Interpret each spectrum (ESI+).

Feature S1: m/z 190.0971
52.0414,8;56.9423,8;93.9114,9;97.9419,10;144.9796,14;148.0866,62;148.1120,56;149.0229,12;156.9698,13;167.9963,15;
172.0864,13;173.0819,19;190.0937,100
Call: Ion formula probably C10H12N3O+. Retention 11.9 min.

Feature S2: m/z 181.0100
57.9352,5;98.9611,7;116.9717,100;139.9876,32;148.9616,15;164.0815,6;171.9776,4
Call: Likely inorganic or metal-containing ion. Retention 11.7 min.

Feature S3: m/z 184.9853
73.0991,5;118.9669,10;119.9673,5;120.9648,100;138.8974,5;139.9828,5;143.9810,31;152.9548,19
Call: Likely inorganic or metal-containing ion. Retention 11.7 min.

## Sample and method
Instrument: Q Exactive
This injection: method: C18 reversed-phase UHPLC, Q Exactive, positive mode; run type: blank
Data set: SEED - Rat Cecum
Tags: SEED, CMI, rat, cecum
